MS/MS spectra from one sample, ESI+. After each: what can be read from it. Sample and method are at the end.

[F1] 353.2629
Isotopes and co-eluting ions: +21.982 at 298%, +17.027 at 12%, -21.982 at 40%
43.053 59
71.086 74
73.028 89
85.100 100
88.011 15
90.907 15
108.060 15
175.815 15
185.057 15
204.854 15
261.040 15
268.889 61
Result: Ranked ion formulas (unconfirmed): C21H37O4+ (score 0.19, explains 56%). Low-mass fragments fit 85.100 C6H13+, 73.028 C3H5O2+, 71.086 C5H11+, 43.053 C3H7+. Elutes at 25.0 min. CE 20.

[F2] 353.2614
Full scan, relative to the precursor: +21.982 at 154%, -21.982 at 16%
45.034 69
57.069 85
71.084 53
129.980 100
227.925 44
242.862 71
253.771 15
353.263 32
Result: Low-mass fragments fit 71.084 C5H11+, 57.069 C4H9+, 45.034 C2H5O+. Elutes at 25.0 min. CE 20.

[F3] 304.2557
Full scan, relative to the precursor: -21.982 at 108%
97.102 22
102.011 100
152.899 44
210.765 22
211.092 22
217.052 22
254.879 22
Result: Ion formula probably C18H35NNaO+. This ion alone may not settle the call. Some main peaks are unassigned, so the spectrum may be mixed. Elutes at 25.0 min. CE 20.

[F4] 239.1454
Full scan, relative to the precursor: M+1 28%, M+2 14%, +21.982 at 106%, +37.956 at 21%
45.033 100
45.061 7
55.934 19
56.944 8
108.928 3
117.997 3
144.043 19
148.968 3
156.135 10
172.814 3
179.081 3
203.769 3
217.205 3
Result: Ion C10H23O6+, likely [M+H]+ of C10H22O6; structure open. This scan alone may not settle the call. (p = 0.92). Elutes at 25.0 min. CE 20.
Annotated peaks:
  45.033 = C2H5O+
Chance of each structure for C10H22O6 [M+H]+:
  pentaethylene glycol, OCCOCCOCCOCCOCCO 27%
  something else 73%

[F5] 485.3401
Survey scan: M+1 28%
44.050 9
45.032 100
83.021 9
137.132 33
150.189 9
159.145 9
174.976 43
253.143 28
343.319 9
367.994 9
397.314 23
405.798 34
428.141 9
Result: Low-mass fragments fit 45.032 C2H5O+, 44.050 C2H6N+. Elutes at 25.0 min. CE 20.

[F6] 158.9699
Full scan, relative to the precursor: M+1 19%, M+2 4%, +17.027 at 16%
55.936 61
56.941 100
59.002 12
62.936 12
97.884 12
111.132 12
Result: Likely inorganic or metal-containing ion. This scan alone may not settle the call. (p = 0.75). Elutes at 25.0 min. CE 20.

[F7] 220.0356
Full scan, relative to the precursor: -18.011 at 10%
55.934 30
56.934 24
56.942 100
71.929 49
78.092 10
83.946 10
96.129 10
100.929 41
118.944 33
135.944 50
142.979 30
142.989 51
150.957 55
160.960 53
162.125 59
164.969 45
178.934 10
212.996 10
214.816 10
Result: Likely inorganic or metal-containing ion. (p = 0.65). Elutes at 25.0 min. CE 20.

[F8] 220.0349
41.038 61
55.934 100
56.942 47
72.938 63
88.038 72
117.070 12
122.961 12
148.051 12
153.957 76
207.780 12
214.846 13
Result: Likely inorganic or metal-containing ion. (p = 0.65). Elutes at 25.0 min. CE 20.

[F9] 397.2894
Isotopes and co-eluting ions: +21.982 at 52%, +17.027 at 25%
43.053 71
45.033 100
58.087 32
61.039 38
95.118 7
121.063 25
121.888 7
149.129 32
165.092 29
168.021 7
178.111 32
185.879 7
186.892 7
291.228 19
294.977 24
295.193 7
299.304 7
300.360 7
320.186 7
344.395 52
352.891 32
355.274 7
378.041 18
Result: Low-mass fragments fit 45.033 C2H5O+, 43.053 C3H7+. Elutes at 25.0 min. CE 20.

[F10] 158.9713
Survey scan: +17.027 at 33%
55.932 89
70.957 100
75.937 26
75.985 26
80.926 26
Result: Likely inorganic or metal-containing ion. (p = 0.65). Elutes at 25.0 min. CE 20.

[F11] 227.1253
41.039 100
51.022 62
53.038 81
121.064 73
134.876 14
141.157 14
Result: Ranked ion formulas (unconfirmed): C12H19O4+ (score 0.66, explains 83%); C13H15N4+ (score 0.09, explains 83%). If C12H19O4+: main product ions: 121.064 C8H9O+, 53.038 C4H5+, 51.022 C4H3+, 41.039 C3H5+. Elutes at 25.0 min. CE 20.

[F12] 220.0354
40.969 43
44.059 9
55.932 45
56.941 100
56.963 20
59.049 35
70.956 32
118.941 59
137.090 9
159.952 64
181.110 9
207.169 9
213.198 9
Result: Likely inorganic or metal-containing ion. (p = 0.65). Elutes at 25.0 min. CE 20.

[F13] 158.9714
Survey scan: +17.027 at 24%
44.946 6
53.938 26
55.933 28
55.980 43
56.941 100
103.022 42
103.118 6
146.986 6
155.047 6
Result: Likely inorganic or metal-containing ion. (p = 0.80). Elutes at 25.0 min. CE 20.

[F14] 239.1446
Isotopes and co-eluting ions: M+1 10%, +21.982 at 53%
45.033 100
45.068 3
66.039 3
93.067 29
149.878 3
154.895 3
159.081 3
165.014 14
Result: Ion C10H23O6+, likely [M+H]+ of C10H22O6; structure open. This scan alone may not settle the call. (p = 0.92). Elutes at 25.0 min. CE 20.
Annotated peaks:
  45.033 = C2H5O+
Chance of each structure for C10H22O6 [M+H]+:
  pentaethylene glycol, OCCOCCOCCOCCOCCO 27%
  something else 73%

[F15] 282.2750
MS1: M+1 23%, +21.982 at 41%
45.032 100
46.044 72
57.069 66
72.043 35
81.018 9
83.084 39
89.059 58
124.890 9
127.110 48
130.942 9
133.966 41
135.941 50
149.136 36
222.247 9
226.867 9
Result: Ion formula C18H36NO+; adduct and structure open. This scan alone may not settle the call. (p = 0.92). Elutes at 25.0 min. CE 20.
Annotated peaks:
  127.110 = C8H15O+
  83.084 = C6H11+
  72.043 = C3H6NO+
  57.069 = C4H9+
  45.032 = C2H5O+

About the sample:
Species: Homo sapiens
Instrument: Bruker TIMS tof MS
Preparation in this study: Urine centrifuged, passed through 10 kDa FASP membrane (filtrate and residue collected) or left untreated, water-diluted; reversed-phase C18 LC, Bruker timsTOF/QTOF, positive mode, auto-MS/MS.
Run details: material: urine; extract: untreated raw urine; factor: Metabolite peak Area; sample source: Urine
Project: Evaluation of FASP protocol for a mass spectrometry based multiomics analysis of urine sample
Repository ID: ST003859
